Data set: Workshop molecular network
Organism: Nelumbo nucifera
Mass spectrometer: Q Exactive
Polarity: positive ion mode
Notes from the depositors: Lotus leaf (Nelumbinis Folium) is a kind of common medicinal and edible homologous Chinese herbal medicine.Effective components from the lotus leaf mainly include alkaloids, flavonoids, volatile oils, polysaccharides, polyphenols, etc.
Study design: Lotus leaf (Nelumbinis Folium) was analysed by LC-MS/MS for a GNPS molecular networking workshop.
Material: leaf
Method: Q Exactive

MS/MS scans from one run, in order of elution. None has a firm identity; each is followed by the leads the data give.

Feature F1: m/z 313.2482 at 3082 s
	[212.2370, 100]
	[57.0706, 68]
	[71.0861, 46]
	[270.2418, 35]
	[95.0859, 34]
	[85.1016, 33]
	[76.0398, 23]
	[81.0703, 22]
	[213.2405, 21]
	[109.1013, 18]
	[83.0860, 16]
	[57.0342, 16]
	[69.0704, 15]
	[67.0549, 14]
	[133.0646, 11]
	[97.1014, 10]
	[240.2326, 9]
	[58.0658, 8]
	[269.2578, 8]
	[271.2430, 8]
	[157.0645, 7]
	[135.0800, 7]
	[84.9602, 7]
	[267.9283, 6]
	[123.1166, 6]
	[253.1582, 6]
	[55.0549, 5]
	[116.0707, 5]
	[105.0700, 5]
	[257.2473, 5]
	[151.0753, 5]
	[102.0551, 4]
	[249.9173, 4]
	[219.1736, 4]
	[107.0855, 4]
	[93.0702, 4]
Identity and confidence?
Best ion formula, uncertain: C17H33N2O3+. (p = 0.60).
Annotated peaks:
  257.2473: C16H33O2+
  240.2326: C15H30NO+
  219.1736: C15H23O+
  212.2370: C14H30N+
  157.0645: C11H9O+
  151.0753: C9H11O2+
  135.0800: C9H11O+
  133.0646: C9H9O+
  123.1166: C9H15+
  116.0707: C5H10NO2+
  109.1013: C8H13+
  107.0855: C8H11+
  105.0700: C8H9+
  102.0551: C4H8NO2+
  97.1014: C7H13+
  95.0859: C7H11+
  85.1016: C6H13+
  83.0860: C6H11+
  81.0703: C6H9+
  76.0398: C2H6NO2+
  71.0861: C5H11+
  69.0704: C5H9+
  67.0549: C5H7+
  58.0658: C3H8N+
  57.0706: C4H9+
  57.0342: C3H5O+
  55.0549: C4H7+

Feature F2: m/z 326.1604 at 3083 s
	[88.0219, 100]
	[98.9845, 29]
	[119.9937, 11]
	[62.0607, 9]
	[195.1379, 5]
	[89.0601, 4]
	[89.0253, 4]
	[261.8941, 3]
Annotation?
[M+H]+ of C17H27NOS2; a weak lead is CN(C)C(=S)Sc1cc(C(C)(C)C)c(O)c(C(C)(C)C)c1 or something close to it. (p = 0.51).
Annotated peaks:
  119.9937: C3H6NS2+
  88.0219: C3H6NS+
  62.0607: C2H8NO+
Possible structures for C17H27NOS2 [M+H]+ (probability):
  CN(C)C(=S)Sc1cc(C(C)(C)C)c(O)c(C(C)(C)C)c1 (0.28)
  none of these (0.72)

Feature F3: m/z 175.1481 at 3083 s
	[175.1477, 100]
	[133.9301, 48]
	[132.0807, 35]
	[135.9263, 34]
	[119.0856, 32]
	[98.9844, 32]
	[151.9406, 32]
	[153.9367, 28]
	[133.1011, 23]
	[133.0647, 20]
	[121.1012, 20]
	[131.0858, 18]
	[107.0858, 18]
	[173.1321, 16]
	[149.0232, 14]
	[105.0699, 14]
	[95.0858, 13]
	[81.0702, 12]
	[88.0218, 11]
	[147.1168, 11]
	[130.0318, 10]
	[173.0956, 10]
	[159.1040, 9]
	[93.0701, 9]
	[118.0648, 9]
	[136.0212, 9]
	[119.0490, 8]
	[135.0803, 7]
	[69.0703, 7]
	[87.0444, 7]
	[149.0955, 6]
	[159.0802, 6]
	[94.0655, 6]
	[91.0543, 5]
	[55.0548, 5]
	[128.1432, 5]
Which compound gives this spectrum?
Losses from the precursor: C2H4 to 147.1168, C3H6 to 133.1011, C4H8 to 119.0856, C5H8 to 107.0858. Fragments with one fitting formula: 173.1321 C13H17+, 147.1168 C11H15+, 133.1011 C10H13+, 131.0858 C10H11+, 121.1012 C9H13+, 119.0856 C9H11+, 107.0858 C8H11+, 105.0699 C8H9+, 95.0858 C7H11+, 93.0701 C7H9+, 91.0543 C7H7+, 81.0702 C6H9+, 69.0703 C5H9+, 55.0548 C4H7+.

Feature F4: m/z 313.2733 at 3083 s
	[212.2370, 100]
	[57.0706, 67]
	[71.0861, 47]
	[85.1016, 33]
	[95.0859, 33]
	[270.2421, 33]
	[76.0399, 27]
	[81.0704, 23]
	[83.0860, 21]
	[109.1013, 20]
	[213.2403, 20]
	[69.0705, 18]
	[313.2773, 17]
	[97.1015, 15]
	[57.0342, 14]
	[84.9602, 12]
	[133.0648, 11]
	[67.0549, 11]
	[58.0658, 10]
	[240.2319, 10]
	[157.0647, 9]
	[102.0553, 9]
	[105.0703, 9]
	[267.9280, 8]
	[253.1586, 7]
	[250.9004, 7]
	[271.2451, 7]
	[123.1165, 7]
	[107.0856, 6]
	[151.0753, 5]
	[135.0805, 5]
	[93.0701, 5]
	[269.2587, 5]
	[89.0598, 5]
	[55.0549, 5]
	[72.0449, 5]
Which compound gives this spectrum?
Composition C19H37O3+; not identified further. (p = 0.91).
Annotated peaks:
  313.2773: precursor
  135.0805: C9H11O+
  123.1165: C9H15+
  109.1013: C8H13+
  107.0856: C8H11+
  105.0703: C8H9+
  97.1015: C7H13+
  95.0859: C7H11+
  93.0701: C7H9+
  85.1016: C6H13+
  83.0860: C6H11+
  81.0704: C6H9+
  71.0861: C5H11+
  69.0705: C5H9+
  67.0549: C5H7+
  57.0706: C4H9+
  57.0342: C3H5O+
  55.0549: C4H7+

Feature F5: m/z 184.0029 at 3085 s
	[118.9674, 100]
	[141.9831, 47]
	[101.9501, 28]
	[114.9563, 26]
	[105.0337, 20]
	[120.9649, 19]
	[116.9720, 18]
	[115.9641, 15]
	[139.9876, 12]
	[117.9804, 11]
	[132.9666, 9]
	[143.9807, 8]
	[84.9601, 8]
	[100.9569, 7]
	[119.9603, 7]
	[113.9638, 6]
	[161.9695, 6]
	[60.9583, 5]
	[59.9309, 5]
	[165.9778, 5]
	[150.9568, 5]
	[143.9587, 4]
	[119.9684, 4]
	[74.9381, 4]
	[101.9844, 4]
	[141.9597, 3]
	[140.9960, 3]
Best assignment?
Reads as inorganic or metal-containing ion. (p = 0.80)

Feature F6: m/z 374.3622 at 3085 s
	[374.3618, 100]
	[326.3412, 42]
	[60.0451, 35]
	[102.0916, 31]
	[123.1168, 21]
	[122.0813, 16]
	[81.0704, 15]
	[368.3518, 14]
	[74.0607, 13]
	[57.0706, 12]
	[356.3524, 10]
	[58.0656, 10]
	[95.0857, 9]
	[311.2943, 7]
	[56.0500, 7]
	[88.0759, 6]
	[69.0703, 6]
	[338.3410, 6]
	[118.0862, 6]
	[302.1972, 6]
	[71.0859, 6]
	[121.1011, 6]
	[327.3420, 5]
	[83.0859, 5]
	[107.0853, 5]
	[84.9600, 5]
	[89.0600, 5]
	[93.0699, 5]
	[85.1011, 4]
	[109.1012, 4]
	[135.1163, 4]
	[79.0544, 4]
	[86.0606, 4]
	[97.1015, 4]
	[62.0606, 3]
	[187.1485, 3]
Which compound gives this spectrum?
Losses from the precursor: H2O to 356.3524, 2 H2O to 338.3410. Fragments with one fitting formula: 123.1168 C9H15+, 122.0813 C4H12NO3+, 121.1011 C9H13+, 118.0862 C5H12NO2+, 109.1012 C8H13+, 107.0853 C8H11+, 102.0916 C5H12NO+, 97.1015 C7H13+, 95.0857 C7H11+, 93.0699 C7H9+, 89.0600 C4H9O2+, 88.0759 C4H10NO+, 86.0606 C4H8NO+, 85.1011 C6H13+, 83.0859 C6H11+, 81.0704 C6H9+, 79.0544 C6H7+, 71.0859 C5H11+, 69.0703 C5H9+, 62.0606 C2H8NO+, 58.0656 C3H8N+, 56.0500 C3H6N+.

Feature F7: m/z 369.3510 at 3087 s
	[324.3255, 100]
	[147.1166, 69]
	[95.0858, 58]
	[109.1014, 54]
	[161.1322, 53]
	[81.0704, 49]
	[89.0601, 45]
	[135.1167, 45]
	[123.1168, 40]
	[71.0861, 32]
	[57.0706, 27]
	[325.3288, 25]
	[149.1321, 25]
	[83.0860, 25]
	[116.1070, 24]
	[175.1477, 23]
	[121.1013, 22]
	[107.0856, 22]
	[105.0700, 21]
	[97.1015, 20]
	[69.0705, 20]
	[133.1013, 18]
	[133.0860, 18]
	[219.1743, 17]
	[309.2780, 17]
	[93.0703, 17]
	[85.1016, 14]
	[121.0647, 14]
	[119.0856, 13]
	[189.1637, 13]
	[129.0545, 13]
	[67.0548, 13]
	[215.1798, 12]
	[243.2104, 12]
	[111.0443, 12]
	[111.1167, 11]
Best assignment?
Composition C27H45+; not identified further. (p = 1.00).
Annotated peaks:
  243.2104: C18H27+
  215.1798: C16H23+
  189.1637: C14H21+
  175.1477: C13H19+
  161.1322: C12H17+
  149.1321: C11H17+
  147.1166: C11H15+
  135.1167: C10H15+
  133.1013: C10H13+
  123.1168: C9H15+
  121.1013: C9H13+
  119.0856: C9H11+
  111.1167: C8H15+
  109.1014: C8H13+
  107.0856: C8H11+
  105.0700: C8H9+
  97.1015: C7H13+
  95.0858: C7H11+
  93.0703: C7H9+
  85.1016: C6H13+
  83.0860: C6H11+
  81.0704: C6H9+
  71.0861: C5H11+
  69.0705: C5H9+
  67.0548: C5H7+
  57.0706: C4H9+
Possible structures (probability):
  Cholesterol, CC(C)CCCC(C)C1CCC2C3CC=C4CC(O)CCC4(C)C3CCC12C as [M+H-H2O]+ (0.29)
  5-beta-cholestan-3-beta,6-beta-diol, CC(C)CCCC(C)C1CCC2C3CC(O)C4CC(O)CCC4(C)C3CCC12C as [M+H-2H2O]+ (0.10)
  CC(C)CCCC(C)C1CCC2C3CCC4CC(O)CC(O)C4(C)C3CCC12C as [M+H-2H2O]+ (0.05)
  5beta-cholestane-3alpha,7alpha-diol, CC(C)CCCC(C)C1CCC2C3C(O)CC4CC(O)CCC4(C)C3CCC12C as [M+H-2H2O]+ (0.04)
  5alpha-Hydroxycholesterol, CC(C)CCCC(C)C1CCC2C3CCC4(O)CC(O)CCC4(C)C3CCC12C as [M+H-2H2O]+ (0.03)
  none of these (0.49)

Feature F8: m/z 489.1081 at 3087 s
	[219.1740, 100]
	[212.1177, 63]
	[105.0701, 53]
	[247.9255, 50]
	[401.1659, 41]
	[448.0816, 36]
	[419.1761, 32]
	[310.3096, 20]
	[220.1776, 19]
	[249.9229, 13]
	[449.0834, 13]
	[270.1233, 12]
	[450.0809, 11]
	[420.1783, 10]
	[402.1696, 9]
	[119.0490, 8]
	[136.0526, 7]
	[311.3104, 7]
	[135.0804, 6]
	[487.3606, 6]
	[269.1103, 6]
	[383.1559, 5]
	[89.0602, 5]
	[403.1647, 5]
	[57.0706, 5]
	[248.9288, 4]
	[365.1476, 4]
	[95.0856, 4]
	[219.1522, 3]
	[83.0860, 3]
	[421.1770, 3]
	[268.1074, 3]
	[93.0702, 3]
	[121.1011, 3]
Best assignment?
Fragments with one fitting formula: 135.0804 C9H11O+, 119.0490 C8H7O+, 105.0701 C8H9+, 89.0602 C4H9O2+.

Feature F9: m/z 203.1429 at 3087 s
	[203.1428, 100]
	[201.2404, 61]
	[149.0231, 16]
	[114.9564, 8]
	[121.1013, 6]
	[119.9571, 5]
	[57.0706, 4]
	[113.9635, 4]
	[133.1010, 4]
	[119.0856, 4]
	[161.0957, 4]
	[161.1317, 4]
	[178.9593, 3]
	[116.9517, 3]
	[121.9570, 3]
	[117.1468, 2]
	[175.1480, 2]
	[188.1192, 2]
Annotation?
Composition C14H19O+; not identified further. Possibly formed in the source.

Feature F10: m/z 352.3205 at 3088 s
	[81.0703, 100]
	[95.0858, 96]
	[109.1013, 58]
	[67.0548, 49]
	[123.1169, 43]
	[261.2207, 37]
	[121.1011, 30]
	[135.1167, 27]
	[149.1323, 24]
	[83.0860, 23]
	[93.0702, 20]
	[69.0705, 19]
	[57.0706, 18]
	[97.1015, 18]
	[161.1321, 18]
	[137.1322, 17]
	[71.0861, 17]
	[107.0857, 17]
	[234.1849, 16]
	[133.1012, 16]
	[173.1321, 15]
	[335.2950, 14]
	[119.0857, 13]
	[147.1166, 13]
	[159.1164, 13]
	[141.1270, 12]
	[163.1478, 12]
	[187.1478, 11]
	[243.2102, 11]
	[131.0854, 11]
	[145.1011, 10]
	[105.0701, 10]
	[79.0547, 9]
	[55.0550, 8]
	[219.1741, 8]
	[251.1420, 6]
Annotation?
C22H42NO2+; most likely C22H38O2 as [M+NH4]+. No structure assigned. (p = 0.89).
Annotated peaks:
  335.2950: C22H39O2+
  187.1478: C14H19+
  173.1321: C13H17+
  163.1478: C12H19+
  161.1321: C12H17+
  159.1164: C12H15+
  149.1323: C11H17+
  147.1166: C11H15+
  145.1011: C11H13+
  141.1270: C9H17O+
  137.1322: C10H17+
  135.1167: C10H15+
  133.1012: C10H13+
  131.0854: C10H11+
  123.1169: C9H15+
  121.1011: C9H13+
  119.0857: C9H11+
  109.1013: C8H13+
  107.0857: C8H11+
  105.0701: C8H9+
  97.1015: C7H13+
  95.0858: C7H11+
  93.0702: C7H9+
  83.0860: C6H11+
  81.0703: C6H9+
  79.0547: C6H7+
  71.0861: C5H11+
  69.0705: C5H9+
  67.0548: C5H7+
  57.0706: C4H9+
  55.0550: C4H7+

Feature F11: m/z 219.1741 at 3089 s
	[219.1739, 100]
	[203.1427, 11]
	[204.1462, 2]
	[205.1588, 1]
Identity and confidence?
C15H23O+; most likely C15H22O as [M+H]+. No structure assigned. (p = 0.78).
Annotated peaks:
  219.1739: precursor
  205.1588: C14H21O+
  203.1427: C14H19O+

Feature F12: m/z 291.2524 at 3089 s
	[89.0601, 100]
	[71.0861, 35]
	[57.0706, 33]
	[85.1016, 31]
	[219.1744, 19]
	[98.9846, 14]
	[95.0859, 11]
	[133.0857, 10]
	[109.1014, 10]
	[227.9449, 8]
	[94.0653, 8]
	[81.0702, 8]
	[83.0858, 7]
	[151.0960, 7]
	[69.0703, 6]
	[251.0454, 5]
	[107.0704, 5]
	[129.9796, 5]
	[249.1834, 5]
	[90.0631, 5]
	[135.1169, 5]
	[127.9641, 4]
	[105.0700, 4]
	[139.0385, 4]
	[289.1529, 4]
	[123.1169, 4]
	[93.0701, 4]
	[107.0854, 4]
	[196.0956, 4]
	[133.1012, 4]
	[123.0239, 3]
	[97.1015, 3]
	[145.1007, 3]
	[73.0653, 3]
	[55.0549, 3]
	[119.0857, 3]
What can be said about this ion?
[M+H]+ of C16H34O4; a weak lead is 2-[2-(2-decoxyethoxy)ethoxy]ethanol, CCCCCCCCCCOCCOCCOCCO or something close to it. Class: Organooxygen compounds. (p = 0.51).
Annotated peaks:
  151.0960: C6H15O4+
  135.1169: C10H15+
  123.1169: C9H15+
  109.1014: C8H13+
  107.0704: C4H11O3+
  105.0700: C8H9+
  95.0859: C7H11+
  93.0701: C7H9+
  85.1016: C6H13+
  83.0858: C6H11+
  81.0702: C6H9+
  71.0861: C5H11+
  69.0703: C5H9+
  57.0706: C4H9+
Possible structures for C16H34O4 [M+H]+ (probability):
  2-[2-(2-decoxyethoxy)ethoxy]ethanol, CCCCCCCCCCOCCOCCOCCO (0.25)
  none of these (0.75)

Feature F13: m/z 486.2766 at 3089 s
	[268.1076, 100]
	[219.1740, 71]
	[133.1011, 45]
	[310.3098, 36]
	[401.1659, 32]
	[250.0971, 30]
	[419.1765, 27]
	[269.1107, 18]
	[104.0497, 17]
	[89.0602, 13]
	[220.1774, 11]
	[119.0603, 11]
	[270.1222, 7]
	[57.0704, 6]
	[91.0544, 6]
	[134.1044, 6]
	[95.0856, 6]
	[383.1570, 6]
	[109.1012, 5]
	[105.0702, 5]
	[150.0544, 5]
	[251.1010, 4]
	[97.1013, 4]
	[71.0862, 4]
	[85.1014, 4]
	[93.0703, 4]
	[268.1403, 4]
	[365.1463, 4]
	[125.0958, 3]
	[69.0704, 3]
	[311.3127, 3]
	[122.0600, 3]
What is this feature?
Fragments with one fitting formula: 133.1011 C10H13+, 119.0603 C7H7N2+, 109.1012 C8H13+, 104.0497 C7H6N+, 95.0856 C7H11+, 91.0544 C7H7+, 89.0602 C4H9O2+, 57.0704 C4H9+.

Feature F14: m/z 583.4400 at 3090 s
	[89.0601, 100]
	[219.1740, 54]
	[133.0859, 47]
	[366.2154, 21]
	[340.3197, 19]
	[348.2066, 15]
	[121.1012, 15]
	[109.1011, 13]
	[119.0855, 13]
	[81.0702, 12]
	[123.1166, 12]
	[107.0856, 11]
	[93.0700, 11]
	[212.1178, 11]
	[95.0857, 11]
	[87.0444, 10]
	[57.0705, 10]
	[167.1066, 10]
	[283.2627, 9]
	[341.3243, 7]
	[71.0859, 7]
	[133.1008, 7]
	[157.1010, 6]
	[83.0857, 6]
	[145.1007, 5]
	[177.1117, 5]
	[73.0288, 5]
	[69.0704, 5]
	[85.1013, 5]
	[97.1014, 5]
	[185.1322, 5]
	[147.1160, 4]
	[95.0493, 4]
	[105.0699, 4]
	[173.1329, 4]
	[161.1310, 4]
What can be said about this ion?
Fragments with one fitting formula: 157.1010 C12H13+, 133.1008 C10H13+, 133.0859 C6H13O3+, 123.1166 C9H15+, 121.1012 C9H13+, 119.0855 C9H11+, 109.1011 C8H13+, 107.0856 C8H11+, 95.0857 C7H11+, 93.0700 C7H9+, 89.0601 C4H9O2+, 87.0444 C4H7O2+, 83.0857 C6H11+, 81.0702 C6H9+, 73.0288 C3H5O2+, 71.0859 C5H11+.

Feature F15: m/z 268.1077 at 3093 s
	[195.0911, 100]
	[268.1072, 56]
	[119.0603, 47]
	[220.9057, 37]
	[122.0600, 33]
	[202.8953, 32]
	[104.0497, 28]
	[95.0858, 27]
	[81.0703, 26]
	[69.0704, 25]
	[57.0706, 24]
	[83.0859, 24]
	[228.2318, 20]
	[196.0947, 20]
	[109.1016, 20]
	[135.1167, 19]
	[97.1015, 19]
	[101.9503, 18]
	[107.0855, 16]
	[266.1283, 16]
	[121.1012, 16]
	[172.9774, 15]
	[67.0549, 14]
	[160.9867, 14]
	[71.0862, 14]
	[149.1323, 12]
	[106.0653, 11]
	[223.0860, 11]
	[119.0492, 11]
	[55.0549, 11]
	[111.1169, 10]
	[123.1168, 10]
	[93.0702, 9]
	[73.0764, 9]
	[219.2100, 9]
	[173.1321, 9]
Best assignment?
Losses from the precursor: CH3NO to 223.0860. Fragments with one fitting formula: 173.1321 C13H17+, 149.1323 C11H17+, 135.1167 C10H15+, 122.0600 C7H8NO+, 121.1012 C9H13+, 119.0603 C7H7N2+, 109.1016 C8H13+, 107.0855 C8H11+, 106.0653 C7H8N+, 104.0497 C7H6N+, 97.1015 C7H13+, 95.0858 C7H11+, 93.0702 C7H9+, 83.0859 C6H11+, 81.0703 C6H9+, 73.0764 C3H9N2+, 69.0704 C5H9+.
